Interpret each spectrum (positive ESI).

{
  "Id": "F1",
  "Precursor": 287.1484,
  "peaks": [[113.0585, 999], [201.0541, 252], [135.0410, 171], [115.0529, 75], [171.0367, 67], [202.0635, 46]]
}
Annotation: Tentatively C=C(C)C(=O)OCCOCCOCCOC(=O)C(=C)C (C14H22O6, [M+H]+). Estimated probability 0.55. Elutes at 5.6 min.
Peaks:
- 113.0585 = C6H9O2+
- 115.0529 = C9H7+
Possible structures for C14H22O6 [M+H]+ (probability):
- C=C(C)C(=O)OCCOCCOCCOC(=O)C(=C)C 55%
- something else 45%

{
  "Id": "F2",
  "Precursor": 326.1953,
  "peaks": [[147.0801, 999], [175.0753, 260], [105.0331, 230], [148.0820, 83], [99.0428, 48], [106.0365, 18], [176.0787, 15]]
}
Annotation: C17H28NO5+; most likely C17H24O5 as [M+NH4]+. No structure assigned. Estimated probability 0.78. Elutes at 5.7 min.
Peaks:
- 99.0428 = C5H7O2+
- 105.0331 = C7H5O+
- 147.0801 = C10H11O+
- 175.0753 = C11H11O2+

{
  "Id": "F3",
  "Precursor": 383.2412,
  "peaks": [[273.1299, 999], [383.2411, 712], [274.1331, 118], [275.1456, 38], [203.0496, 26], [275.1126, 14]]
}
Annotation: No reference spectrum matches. Candidate ion formulas, none certain: C21H35O6+ (score 0.24, explains 75%). Elutes at 5.9 min.

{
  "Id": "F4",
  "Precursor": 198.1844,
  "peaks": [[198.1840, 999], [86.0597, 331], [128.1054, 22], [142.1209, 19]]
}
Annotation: C12H24NO+; most likely C12H23NO as [M+H]+. No structure assigned. Estimated probability 0.90. Elutes at 6.2 min.
Peaks:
- 86.0597 = C4H8NO+
- 128.1054 = C7H14NO+
- 142.1209 = C8H16NO+
- 198.1840 = precursor

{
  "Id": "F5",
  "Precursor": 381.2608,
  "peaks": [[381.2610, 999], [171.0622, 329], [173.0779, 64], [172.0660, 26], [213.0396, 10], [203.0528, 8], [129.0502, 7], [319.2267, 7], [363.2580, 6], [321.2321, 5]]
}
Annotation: Ion formula probably C20H38NaO5+. Estimated probability 0.67. Elutes at 6.3 min.
Peaks:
- 171.0622 = C6H12NaO4+
- 173.0779 = C6H14NaO4+
- 381.2610 = precursor

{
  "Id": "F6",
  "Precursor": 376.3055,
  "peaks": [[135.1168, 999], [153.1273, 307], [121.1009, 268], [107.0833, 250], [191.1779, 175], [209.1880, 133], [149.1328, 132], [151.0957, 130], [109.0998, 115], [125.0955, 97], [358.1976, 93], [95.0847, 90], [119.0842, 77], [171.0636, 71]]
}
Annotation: C20H42NO5+; most likely C20H38O5 as [M+NH4]+. No structure assigned. Estimated probability 0.86. Elutes at 6.3 min.
Peaks:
- 95.0847 = C7H11+
- 109.0998 = C8H13+
- 119.0842 = C9H11+
- 121.1009 = C9H13+
- 125.0955 = C8H13O+
- 135.1168 = C10H15+
- 149.1328 = C11H17+
- 151.0957 = C6H15O4+
- 153.1273 = C10H17O+
- 171.0636 = C8H11O4+
- 191.1779 = C14H23+

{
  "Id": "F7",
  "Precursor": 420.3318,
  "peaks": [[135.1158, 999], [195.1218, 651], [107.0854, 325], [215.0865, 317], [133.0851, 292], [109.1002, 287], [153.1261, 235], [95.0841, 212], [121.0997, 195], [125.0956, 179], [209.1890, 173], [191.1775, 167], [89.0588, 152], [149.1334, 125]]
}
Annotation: C22H46NO6+; most likely C22H42O6 as [M+NH4]+. No structure assigned. Estimated probability 0.70. Elutes at 6.4 min.
Peaks:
- 95.0841 = C7H11+
- 107.0854 = C8H11+
- 109.1002 = C8H13+
- 121.0997 = C9H13+
- 125.0956 = C8H13O+
- 135.1158 = C10H15+
- 153.1261 = C10H17O+
- 191.1775 = C14H23+
- 195.1218 = C8H19O5+
- 209.1890 = C14H25O+

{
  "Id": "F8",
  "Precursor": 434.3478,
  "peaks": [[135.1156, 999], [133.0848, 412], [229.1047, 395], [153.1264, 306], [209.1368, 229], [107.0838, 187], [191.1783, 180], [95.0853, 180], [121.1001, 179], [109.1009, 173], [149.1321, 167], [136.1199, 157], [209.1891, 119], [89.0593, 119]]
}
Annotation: C23H48NO6+; most likely C23H44O6 as [M+NH4]+. No structure assigned. Estimated probability 0.80. Elutes at 6.6 min.
Peaks:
- 95.0853 = C7H11+
- 107.0838 = C8H11+
- 109.1009 = C8H13+
- 121.1001 = C9H13+
- 135.1156 = C10H15+
- 149.1321 = C11H17+
- 153.1264 = C10H17O+
- 191.1783 = C14H23+
- 209.1368 = C9H21O5+
- 209.1891 = C14H25O+
- 229.1047 = C11H17O5+

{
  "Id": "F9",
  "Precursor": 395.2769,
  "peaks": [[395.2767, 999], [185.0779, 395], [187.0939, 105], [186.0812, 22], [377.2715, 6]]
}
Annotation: C21H40NaO5+; most likely C21H40O5 as [M+Na]+. No structure assigned. Another ion of the same compound would help confirm this. Estimated probability 0.84. Elutes at 6.6 min.
Peaks:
- 185.0779 = C7H14NaO4+
- 187.0939 = C7H16NaO4+
- 395.2767 = precursor

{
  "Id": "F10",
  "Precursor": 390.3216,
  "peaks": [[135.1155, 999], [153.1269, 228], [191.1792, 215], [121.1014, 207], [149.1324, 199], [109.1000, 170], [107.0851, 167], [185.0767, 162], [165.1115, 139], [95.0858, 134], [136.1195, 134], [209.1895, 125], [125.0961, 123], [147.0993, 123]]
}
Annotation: C21H44NO5+; most likely C21H40O5 as [M+NH4]+. No structure assigned. Estimated probability 0.87. Elutes at 6.7 min.
Peaks:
- 95.0858 = C7H11+
- 107.0851 = C8H11+
- 109.1000 = C8H13+
- 121.1014 = C9H13+
- 125.0961 = C8H13O+
- 135.1155 = C10H15+
- 149.1324 = C11H17+
- 153.1269 = C10H17O+
- 165.1115 = C7H17O4+
- 191.1792 = C14H23+
- 209.1895 = C14H25O+

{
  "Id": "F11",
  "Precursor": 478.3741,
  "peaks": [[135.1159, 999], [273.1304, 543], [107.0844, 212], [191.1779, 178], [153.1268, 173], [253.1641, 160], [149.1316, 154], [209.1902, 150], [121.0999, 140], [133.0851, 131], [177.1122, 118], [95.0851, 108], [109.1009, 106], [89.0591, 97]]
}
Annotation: C25H52NO7+; most likely C25H48O7 as [M+NH4]+. No structure assigned. Estimated probability 0.81. Elutes at 6.7 min.
Peaks:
- 95.0851 = C7H11+
- 107.0844 = C8H11+
- 109.1009 = C8H13+
- 121.0999 = C9H13+
- 135.1159 = C10H15+
- 149.1316 = C11H17+
- 153.1268 = C10H17O+
- 191.1779 = C14H23+
- 209.1902 = C14H25O+
- 253.1641 = C11H25O6+

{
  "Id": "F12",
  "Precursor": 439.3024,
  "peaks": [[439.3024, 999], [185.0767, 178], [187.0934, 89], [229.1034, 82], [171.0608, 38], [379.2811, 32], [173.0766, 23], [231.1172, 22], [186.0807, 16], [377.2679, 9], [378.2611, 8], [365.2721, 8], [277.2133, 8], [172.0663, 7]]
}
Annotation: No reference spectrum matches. Candidate ion formulas, none certain: C23H44NaO6+ (score 0.13, explains 80%). Losses from the precursor: C2H4O2 to 379.2811. Elutes at 6.7 min.

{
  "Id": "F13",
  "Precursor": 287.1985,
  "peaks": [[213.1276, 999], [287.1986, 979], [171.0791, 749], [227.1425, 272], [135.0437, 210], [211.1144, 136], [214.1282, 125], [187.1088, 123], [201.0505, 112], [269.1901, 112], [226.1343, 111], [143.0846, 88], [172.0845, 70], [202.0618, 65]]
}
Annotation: C19H27O2+; most likely C19H26O2 as [M+H]+. No structure assigned. Estimated probability 0.84. Elutes at 6.8 min.
Peaks:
- 135.0437 = C8H7O2+
- 143.0846 = C11H11+
- 171.0791 = C12H11O+
- 213.1276 = C15H17O+
- 227.1425 = C16H19O+
- 269.1901 = C19H25O+
- 287.1986 = precursor
Possible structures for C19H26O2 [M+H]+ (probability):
- 1,12-dihydroxy-20-norabieta-5(10),8,11,13-tetraene, CC(C)c1cc2c(cc1O)C1=C(CC2)C(C)(C)CCC1O 5%
- COc1cc2c(cc1C(C)C)C=C1C(C)(O)CCCC12C 5%
- something else 90%

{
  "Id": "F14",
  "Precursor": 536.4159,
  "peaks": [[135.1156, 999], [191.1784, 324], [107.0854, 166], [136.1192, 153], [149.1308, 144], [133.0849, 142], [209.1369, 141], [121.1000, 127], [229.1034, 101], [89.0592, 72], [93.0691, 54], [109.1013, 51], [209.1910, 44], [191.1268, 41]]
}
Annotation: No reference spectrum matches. No formula scored well. Low-mass fragments fit 109.1013 C8H13+, 107.0854 C8H11+, 93.0691 C7H9+, 89.0592 C4H9O2+. Elutes at 7.0 min.

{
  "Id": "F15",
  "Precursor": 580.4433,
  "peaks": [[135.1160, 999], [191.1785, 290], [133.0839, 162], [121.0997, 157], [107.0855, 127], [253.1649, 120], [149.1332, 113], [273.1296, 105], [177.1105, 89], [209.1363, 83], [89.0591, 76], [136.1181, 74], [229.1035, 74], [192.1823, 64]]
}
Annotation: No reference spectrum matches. No formula scored well. Low-mass fragments fit 135.1160 C10H15+, 107.0855 C8H11+, 89.0591 C4H9O2+. Elutes at 7.0 min.

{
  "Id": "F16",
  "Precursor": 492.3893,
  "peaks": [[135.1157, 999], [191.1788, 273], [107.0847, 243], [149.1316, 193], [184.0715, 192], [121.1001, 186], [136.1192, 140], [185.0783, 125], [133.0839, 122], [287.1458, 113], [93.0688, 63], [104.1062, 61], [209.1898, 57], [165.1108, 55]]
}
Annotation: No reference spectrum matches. Candidate ion formulas, none certain: C26H54NO7+ (score 0.47, explains 82%). Low-mass fragments fit 149.1316 C11H17+, 135.1157 C10H15+, 121.1001 C9H13+, 107.0847 C8H11+, 104.1062 C5H14NO+. Elutes at 7.0 min.

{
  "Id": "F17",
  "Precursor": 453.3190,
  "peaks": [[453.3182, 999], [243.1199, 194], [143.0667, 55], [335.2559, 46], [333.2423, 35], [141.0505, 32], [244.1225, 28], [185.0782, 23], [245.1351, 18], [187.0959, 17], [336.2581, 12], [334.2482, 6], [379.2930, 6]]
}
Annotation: C24H46NaO6+; most likely C24H46O6 as [M+Na]+. No structure assigned. Another ion of the same compound would help confirm this. Estimated probability 0.84. Elutes at 7.0 min.
Peaks:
- 141.0505 = C5H10NaO3+
- 143.0667 = C5H12NaO3+
- 185.0782 = C7H14NaO4+
- 187.0959 = C9H15O4+
- 333.2423 = C21H33O3+
- 453.3182 = precursor

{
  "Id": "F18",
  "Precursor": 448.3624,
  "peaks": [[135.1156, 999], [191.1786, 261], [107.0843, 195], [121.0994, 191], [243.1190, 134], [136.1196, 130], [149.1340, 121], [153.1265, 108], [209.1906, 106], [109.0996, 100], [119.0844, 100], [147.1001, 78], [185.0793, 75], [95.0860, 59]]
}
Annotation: C24H50NO6+; most likely C24H46O6 as [M+NH4]+. No structure assigned. Estimated probability 0.88. Elutes at 7.0 min.
Peaks:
- 95.0860 = C7H11+
- 107.0843 = C8H11+
- 109.0996 = C8H13+
- 119.0844 = C9H11+
- 121.0994 = C9H13+
- 135.1156 = C10H15+
- 147.1001 = C7H15O3+
- 153.1265 = C10H17O+
- 185.0793 = C9H13O4+
- 191.1786 = C14H23+

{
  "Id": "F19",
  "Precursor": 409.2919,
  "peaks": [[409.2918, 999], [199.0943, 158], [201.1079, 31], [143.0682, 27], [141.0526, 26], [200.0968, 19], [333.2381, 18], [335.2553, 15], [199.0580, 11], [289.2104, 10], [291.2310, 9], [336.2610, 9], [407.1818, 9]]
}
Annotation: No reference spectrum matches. Candidate ion formulas, none certain: C22H42NaO5+ (score 0.11, explains 87%). Elutes at 7.0 min.

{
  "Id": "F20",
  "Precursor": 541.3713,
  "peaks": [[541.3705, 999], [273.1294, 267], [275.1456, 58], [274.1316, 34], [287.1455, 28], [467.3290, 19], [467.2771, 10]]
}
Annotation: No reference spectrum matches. Candidate ion formulas, none certain: C28H54NaO8+ (score 0.16, explains 92%); C34H53O3S+ (score 0.10, explains 92%). Elutes at 7.1 min.

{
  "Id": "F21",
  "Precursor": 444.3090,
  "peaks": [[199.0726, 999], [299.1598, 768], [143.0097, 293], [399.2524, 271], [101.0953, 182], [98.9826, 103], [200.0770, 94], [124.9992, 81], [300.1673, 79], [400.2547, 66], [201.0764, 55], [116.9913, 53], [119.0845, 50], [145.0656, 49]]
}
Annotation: C20H47NO7P+; most likely C20H43O7P as [M+NH4]+. No structure assigned. Estimated probability 0.83. Elutes at 7.3 min.
Peaks:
- 98.9826 = H4O4P+
- 101.0953 = C6H13O+
- 119.0845 = C9H11+
- 124.9992 = C2H6O4P+
- 143.0097 = C2H8O5P+
- 199.0726 = C6H16O5P+
- 299.1598 = C12H28O6P+
Possible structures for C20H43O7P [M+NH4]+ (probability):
- CCCCCCOCCOP(=O)(OCCOCCCC)OCCOCCCC (in silico) 10%
- something else 90%

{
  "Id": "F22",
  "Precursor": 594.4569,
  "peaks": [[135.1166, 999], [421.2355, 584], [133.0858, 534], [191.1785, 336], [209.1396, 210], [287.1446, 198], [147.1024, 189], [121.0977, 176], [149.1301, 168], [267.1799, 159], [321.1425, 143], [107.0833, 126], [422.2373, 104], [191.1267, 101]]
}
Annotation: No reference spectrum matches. No formula scored well. Low-mass fragments fit 135.1166 C10H15+, 133.0858 C6H13O3+. Often a marker: 133.0858 (polyethylene glycol unit); isomers are possible. Elutes at 7.3 min.

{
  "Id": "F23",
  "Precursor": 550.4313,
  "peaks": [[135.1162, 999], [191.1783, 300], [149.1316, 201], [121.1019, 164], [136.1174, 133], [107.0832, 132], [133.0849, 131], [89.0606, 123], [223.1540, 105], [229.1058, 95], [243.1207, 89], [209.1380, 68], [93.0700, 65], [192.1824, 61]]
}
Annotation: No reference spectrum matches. No formula scored well. Low-mass fragments fit 149.1316 C11H17+, 135.1162 C10H15+, 93.0700 C7H9+. Elutes at 7.3 min.

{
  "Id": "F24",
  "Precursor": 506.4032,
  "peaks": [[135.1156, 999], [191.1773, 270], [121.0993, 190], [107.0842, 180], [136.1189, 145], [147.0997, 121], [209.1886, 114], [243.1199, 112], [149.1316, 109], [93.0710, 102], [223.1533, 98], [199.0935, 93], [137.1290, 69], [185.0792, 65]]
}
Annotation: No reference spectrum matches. Candidate ion formulas, none certain: C27H56NO7+ (score 0.38, explains 77%). Low-mass fragments fit 149.1316 C11H17+. Elutes at 7.4 min.

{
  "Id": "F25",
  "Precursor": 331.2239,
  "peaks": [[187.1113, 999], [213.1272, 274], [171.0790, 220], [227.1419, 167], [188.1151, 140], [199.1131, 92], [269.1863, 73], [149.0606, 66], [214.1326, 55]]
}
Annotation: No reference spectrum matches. Candidate ion formulas, none certain: C16H31N2O5+ (score 0.13, explains 75%). Elutes at 7.7 min.

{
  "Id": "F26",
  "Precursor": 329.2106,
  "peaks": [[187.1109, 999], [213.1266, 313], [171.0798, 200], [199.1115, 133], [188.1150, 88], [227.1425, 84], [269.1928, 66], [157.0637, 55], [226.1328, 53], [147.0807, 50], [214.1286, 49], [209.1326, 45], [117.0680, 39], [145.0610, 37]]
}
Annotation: Tentatively methyl 7-oxodehydroabietate, COC(=O)C1(C)CCCC2(C)c3ccc(C(C)C)cc3C(=O)CC12 (C21H28O3, [M+H]+). Class: Prenol lipids. Estimated probability 0.54. Elutes at 7.7 min.
Peaks:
- 147.0807 = C10H11O+
- 157.0637 = C11H9O+
- 171.0798 = C12H11O+
- 187.1109 = C13H15O+
- 199.1115 = C14H15O+
- 209.1326 = C16H17+
- 213.1266 = C15H17O+
- 227.1425 = C16H19O+
Possible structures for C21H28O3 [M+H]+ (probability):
- methyl 7-oxodehydroabietate, COC(=O)C1(C)CCCC2(C)c3ccc(C(C)C)cc3C(=O)CC12 54%
- Cc1c(C(C)C)ccc2c1C(=O)CC1C(C)(C(=O)O)CCCC21C 4%
- something else 42%

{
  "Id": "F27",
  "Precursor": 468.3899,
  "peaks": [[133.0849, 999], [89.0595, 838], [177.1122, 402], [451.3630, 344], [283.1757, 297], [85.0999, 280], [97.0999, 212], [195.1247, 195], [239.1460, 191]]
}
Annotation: C24H54NO7+; most likely C24H50O7 as [M+NH4]+. No structure assigned. Estimated probability 0.82. Elutes at 7.9 min.
Peaks:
- 85.0999 = C6H13+
- 97.0999 = C7H13+
- 239.1460 = C10H23O6+
- 283.1757 = C12H27O7+
- 451.3630 = C24H51O7+
Possible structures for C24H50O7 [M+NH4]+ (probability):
- Hexaethylene glycol monododecyl ether, CCCCCCCCCCCCOCCOCCOCCOCCOCCOCCO 38%
- CCCCCCCCCCC(C)OCCOCCOCCOCCOCCOCCO (in silico) 5%
- something else 57%

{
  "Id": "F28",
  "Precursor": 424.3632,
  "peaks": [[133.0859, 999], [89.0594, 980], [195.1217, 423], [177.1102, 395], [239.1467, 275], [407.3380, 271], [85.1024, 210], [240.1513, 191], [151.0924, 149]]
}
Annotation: Likely Laureth-5, CCCCCCCCCCCCOCCOCCOCCOCCOCCO or a close isomer (C22H46O6, [M+NH4]+). Class: Organooxygen compounds. Estimated probability 0.80. Elutes at 7.9 min.
Peaks:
- 195.1217 = C8H19O5+
- 239.1467 = C10H23O6+
Possible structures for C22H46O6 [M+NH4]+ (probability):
- Laureth-5, CCCCCCCCCCCCOCCOCCOCCOCCOCCO 80%
- something else 20%

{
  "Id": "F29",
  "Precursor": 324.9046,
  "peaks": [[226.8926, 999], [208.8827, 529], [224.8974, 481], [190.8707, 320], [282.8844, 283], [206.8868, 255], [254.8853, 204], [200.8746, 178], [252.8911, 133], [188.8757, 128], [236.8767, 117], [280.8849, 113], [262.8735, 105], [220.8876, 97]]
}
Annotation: Likely inorganic or metal-containing ion. Estimated probability 0.80. Elutes at 13.3 min.

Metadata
Source given for the study: food metagenome
Acquired on: maXis
Preparation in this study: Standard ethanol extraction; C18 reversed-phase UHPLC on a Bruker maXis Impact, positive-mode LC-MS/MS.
Extract: ethanol
Method: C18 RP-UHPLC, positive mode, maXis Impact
Material: zero calorie sweetener
Title: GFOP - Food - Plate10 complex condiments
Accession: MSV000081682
